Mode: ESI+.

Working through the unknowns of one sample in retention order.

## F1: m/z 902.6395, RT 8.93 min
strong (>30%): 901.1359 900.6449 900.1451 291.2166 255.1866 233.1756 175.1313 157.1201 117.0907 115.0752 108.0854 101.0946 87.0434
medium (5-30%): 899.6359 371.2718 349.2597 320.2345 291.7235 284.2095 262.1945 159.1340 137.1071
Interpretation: Low-mass fragments fit 137.1071 C8H13N2+, 117.0907 C6H13O2+, 115.0752 C6H11O2+, 87.0434 C4H7O2+. Formula: undetermined. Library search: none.

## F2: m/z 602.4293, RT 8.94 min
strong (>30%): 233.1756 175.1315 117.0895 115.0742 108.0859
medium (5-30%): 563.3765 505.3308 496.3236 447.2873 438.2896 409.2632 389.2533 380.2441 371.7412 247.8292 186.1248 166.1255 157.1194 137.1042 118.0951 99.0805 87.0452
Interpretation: Low-mass fragments fit 99.0805 C6H11O+. Formula: undetermined. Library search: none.

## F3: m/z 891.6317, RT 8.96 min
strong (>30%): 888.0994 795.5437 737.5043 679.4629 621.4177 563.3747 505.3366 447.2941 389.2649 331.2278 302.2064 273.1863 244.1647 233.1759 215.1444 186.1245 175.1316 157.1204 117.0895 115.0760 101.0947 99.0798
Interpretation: Low-mass fragments fit 99.0798 C6H11O+. Formula: undetermined. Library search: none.

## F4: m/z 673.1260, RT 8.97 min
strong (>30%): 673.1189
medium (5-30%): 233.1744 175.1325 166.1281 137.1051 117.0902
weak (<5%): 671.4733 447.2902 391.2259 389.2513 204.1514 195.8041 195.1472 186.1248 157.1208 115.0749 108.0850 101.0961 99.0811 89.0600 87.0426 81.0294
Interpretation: Low-mass fragments fit 117.0902 C6H13O2+, 115.0749 C6H11O2+, 101.0961 C6H13O+, 89.0600 C4H9O2+. Formula: undetermined. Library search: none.

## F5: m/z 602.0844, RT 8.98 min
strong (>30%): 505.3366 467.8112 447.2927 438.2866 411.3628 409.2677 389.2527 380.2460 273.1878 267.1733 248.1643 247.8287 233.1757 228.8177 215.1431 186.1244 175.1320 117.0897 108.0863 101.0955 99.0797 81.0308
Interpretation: Low-mass fragments fit 101.0955 C6H13O+. Formula: undetermined. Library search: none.

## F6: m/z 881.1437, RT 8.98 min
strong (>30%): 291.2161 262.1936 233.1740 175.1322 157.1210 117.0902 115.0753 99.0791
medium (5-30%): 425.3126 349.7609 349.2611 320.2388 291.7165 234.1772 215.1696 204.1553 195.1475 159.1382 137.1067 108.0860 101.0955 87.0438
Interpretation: Low-mass fragments fit 137.1067 C8H13N2+, 117.0902 C6H13O2+, 115.0753 C6H11O2+, 101.0955 C6H13O+, 87.0438 C4H7O2+. Formula: undetermined. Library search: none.

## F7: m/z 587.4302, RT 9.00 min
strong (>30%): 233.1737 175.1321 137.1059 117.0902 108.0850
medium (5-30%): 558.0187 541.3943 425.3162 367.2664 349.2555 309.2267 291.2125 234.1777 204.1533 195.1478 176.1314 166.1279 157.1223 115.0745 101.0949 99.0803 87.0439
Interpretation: Low-mass fragments fit 157.1223 C9H17O2+, 99.0803 C6H11O+, 87.0439 C4H7O2+. Formula: undetermined. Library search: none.

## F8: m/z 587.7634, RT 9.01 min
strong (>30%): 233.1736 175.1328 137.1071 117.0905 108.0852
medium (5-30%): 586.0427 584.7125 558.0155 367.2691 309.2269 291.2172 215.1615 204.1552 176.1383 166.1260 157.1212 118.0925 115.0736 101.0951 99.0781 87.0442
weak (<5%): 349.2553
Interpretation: Low-mass fragments fit 137.1071 C8H13N2+, 117.0905 C6H13O2+, 87.0442 C4H7O2+. Formula: undetermined. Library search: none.

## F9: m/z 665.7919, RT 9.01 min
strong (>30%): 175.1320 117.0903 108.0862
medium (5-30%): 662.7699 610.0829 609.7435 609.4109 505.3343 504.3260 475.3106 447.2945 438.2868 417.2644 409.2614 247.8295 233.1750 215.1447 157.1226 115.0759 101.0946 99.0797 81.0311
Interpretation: Low-mass fragments fit 117.0903 C6H13O2+. Formula: undetermined. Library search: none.

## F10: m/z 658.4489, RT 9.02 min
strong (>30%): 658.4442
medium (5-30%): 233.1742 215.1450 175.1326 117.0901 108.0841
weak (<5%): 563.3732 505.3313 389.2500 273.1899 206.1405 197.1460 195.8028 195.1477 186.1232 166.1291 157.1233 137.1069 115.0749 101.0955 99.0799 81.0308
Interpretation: Low-mass fragments fit 137.1069 C8H13N2+, 115.0749 C6H11O2+, 101.0955 C6H13O+, 99.0799 C6H11O+. Formula: undetermined. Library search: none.

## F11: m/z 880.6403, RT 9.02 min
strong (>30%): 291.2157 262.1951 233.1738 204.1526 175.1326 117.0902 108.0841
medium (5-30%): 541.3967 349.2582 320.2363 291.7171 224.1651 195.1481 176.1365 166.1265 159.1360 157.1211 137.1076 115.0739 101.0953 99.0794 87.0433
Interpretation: Low-mass fragments fit 87.0433 C4H7O2+. Formula: undetermined. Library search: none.

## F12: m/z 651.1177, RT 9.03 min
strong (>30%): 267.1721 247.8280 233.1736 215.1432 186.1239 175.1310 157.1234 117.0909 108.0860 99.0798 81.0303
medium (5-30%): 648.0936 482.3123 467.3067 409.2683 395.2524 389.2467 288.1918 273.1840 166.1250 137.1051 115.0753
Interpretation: Low-mass fragments fit 117.0909 C6H13O2+, 115.0753 C6H11O2+, 99.0798 C6H11O+. Formula: undetermined. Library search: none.

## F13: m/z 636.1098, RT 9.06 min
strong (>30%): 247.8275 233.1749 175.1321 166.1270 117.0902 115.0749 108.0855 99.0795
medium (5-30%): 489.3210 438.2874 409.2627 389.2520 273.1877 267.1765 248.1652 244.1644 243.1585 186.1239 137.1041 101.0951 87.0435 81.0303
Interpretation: Low-mass fragments fit 117.0902 C6H13O2+, 115.0749 C6H11O2+, 87.0435 C4H7O2+. Formula: undetermined. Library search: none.

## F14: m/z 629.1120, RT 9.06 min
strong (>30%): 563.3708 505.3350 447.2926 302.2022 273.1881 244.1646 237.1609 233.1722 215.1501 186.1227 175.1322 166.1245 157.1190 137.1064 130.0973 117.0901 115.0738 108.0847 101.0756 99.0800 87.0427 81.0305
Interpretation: Low-mass fragments fit 137.1064 C8H13N2+, 99.0800 C6H11O+. Formula: undetermined. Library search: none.

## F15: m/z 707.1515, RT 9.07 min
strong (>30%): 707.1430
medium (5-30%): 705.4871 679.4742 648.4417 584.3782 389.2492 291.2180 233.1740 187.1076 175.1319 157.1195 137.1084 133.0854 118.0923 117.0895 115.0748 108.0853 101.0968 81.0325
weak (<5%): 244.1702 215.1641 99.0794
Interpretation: Low-mass fragments fit 133.0854 C6H13O3+, 115.0748 C6H11O2+. Formula: undetermined. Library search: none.

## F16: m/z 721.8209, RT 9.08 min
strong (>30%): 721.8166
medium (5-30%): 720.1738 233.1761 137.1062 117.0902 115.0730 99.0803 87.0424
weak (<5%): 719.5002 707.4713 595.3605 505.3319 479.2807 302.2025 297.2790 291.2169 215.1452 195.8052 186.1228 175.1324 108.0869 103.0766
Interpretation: Low-mass fragments fit 137.1062 C8H13N2+, 117.0902 C6H13O2+, 99.0803 C6H11O+. Formula: undetermined. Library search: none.

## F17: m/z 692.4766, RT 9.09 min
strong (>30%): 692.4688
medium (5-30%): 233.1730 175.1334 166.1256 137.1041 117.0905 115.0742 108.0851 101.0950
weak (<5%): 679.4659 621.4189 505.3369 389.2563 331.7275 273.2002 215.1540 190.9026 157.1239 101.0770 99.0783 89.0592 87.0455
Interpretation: Low-mass fragments fit 117.0905 C6H13O2+, 89.0592 C4H9O2+. Formula: undetermined. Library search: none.

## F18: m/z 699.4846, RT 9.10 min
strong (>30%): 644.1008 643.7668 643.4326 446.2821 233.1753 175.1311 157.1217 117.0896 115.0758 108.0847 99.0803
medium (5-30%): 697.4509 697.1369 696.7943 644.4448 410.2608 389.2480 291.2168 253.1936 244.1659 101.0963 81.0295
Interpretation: Low-mass fragments fit 157.1217 C9H17O2+, 101.0963 C6H13O+, 99.0803 C6H11O+. Formula: undetermined. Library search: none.

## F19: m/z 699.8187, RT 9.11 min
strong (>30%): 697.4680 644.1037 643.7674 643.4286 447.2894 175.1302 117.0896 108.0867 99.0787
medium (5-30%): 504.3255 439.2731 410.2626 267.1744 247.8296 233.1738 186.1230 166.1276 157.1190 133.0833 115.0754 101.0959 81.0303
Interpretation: Low-mass fragments fit 115.0754 C6H11O2+, 101.0959 C6H13O+. Formula: undetermined. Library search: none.

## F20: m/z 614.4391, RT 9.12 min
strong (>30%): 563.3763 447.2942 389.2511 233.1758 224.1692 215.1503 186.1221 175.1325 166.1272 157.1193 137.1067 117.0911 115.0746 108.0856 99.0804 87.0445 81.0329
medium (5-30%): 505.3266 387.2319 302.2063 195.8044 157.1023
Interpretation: Low-mass fragments fit 137.1067 C8H13N2+, 117.0911 C6H13O2+, 115.0746 C6H11O2+, 99.0804 C6H11O+. Formula: undetermined. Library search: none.

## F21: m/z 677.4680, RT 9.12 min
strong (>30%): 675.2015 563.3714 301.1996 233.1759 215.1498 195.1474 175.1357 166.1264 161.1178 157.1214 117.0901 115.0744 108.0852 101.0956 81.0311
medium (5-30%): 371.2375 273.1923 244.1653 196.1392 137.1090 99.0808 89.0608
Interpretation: Low-mass fragments fit 157.1214 C9H17O2+, 101.0956 C6H13O+. Formula: undetermined. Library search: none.

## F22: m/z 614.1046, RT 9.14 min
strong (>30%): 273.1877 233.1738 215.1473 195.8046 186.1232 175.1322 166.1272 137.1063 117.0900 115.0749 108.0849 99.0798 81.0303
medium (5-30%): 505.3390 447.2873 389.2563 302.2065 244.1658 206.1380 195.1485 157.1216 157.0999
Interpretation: Low-mass fragments fit 157.1216 C9H17O2+, 157.0999 C12H13+, 137.1063 C8H13N2+, 115.0749 C6H11O2+, 99.0798 C6H11O+. Formula: undetermined. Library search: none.
